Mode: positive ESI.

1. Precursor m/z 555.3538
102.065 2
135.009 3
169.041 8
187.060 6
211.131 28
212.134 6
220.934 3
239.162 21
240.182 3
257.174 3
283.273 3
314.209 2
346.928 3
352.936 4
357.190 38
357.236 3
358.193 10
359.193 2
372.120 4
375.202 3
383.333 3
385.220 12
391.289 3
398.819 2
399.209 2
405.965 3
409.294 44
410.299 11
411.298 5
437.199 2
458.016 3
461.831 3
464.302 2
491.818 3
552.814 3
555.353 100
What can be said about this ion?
Tentatively CCCCCCCCCC(CC(=O)O)OC(=O)CC(CCCCCCC)OC1OC(C)C(O)C(O)C1O or a related isomer (C28H52O9, [M+Na]+). Likely class: Fatty Acyls. Retention time: 444 s.
Peak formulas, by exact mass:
187.060: C6H12NaO5+
211.131: C10H20NaO3+
239.162: C12H24NaO3+
257.174: C12H26NaO4+
357.190: C16H30NaO7+ (loss of C12H22O2)
383.333: C27H43O+ (loss of CH9NaO8)
385.220: C18H34NaO7+ (loss of C10H18O2)
409.294: C22H42NaO5+ (loss of C6H10O4)
555.353: C28H52NaO9+ (precursor)
Ranked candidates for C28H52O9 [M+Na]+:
CCCCCCCCCC(CC(=O)O)OC(=O)CC(CCCCCCC)OC1OC(C)C(O)C(O)C1O (0.40)
CCCCCCCCCC(CC(=O)OC(CCCCCCC)CC(=O)O)OC1OC(C)C(O)C(O)C1O (0.15)
other (0.45)

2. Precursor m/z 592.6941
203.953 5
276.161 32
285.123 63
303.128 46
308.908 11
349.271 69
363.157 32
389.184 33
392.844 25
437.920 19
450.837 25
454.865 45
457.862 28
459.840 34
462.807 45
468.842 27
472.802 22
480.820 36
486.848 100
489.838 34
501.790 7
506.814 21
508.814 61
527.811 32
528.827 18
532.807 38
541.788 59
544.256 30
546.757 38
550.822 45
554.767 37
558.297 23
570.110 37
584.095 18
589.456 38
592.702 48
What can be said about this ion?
Likely inorganic or metal-containing ion. Retention time: 446 s.

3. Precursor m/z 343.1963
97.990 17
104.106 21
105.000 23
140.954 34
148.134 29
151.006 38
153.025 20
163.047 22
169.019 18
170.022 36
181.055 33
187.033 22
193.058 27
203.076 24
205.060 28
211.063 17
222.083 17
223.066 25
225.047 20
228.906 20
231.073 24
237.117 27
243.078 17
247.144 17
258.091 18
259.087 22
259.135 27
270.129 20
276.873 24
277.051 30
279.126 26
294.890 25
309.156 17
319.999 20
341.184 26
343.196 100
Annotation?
Unknown. Retention time: 466 s.

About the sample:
Sample origin: Homo sapiens
Instrument: maXis
Preparation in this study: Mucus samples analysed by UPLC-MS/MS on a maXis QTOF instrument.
This injection: material: sinus mucus
Title: CF sinusitis samples
Keywords: cystic fibrosis, sinusitis, sputum
Repository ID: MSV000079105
